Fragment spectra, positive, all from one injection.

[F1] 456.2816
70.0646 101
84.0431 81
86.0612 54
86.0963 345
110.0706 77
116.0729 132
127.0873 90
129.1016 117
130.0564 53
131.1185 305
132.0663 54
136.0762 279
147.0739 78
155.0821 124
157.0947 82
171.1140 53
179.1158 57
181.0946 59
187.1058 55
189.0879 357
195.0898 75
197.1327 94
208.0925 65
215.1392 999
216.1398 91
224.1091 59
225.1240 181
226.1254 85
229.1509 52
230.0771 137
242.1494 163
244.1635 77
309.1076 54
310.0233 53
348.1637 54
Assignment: Best ion formula, uncertain: C21H38N5O6+. Confidence 0.56. RT = 2.5 min.
Candidates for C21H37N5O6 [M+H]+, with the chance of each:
- Gln-Leu-Val-Pro, CC(C)CC(NC(=O)C(N)CCC(N)=O)C(=O)NC(C(=O)N1CCCC1C(=O)O)C(C)C, p=0.15
- not listed, p=0.85

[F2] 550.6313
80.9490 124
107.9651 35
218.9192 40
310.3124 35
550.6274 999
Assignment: Reads as inorganic or metal-containing ion. Confidence 0.65. RT = 12.1 min

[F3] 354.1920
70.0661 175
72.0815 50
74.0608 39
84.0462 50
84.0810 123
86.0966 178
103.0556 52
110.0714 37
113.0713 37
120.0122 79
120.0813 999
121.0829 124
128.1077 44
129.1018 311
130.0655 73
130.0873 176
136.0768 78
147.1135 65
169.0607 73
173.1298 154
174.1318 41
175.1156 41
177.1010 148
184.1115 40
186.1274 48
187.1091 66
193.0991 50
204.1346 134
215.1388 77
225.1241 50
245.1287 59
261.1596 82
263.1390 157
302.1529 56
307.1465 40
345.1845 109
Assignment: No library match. Formula: undetermined. Small ions: 147.1135 C6H15N2O2+, 136.0768 C8H10NO+, 130.0873 C6H12NO2+, 130.0655 C9H8N+, 120.0813 C8H10N+, 86.0966 C5H12N+, 84.0810 C5H10N+, 70.0661 C4H8N+. Commonly read as 120.0813 (phenylalanine immonium), 86.0966 (leucine or isoleucine immonium), 70.0661 (proline immonium), though other structures fit. RT = 2.7 min

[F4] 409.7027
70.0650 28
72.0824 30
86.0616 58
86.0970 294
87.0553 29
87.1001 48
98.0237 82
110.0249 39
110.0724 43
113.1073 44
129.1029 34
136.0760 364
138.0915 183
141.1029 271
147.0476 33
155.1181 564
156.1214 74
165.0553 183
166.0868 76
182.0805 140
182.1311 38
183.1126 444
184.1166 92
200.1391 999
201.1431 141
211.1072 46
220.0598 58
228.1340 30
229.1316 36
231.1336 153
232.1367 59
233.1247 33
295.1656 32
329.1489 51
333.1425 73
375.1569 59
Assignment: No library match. Formula: undetermined. Small ions: 141.1029 C7H13N2O+, 136.0760 C8H10NO+, 98.0237 C4H4NO2+, 86.0970 C5H12N+. Commonly read as 136.0760 (tyrosine immonium), 86.0970 (leucine or isoleucine immonium), though other structures fit. RT = 2.5 min

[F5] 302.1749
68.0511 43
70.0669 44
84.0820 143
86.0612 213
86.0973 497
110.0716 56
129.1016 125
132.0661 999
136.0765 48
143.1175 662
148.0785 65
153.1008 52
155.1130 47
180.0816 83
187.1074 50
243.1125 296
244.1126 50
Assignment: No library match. Formula: undetermined. Small ions: 132.0661 C5H10NO3+, 110.0716 C5H8N3+, 86.0973 C5H12N+. Commonly read as 86.0973 (leucine or isoleucine immonium), though other structures fit. RT = 0.8 min

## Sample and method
Organism: Acinonyx jubatus
MS platform: maXis
Preparation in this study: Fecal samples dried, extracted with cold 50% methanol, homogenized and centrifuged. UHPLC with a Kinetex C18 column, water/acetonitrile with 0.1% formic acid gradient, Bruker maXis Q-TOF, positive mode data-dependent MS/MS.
Material: feces
Method: C18 UHPLC, maXis Q-TOF, positive mode
Treatment: diet transition phase 3
Extract: 50% methanol
Study: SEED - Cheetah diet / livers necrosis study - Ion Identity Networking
Tags: cheetah, liver, diet, food, fecal
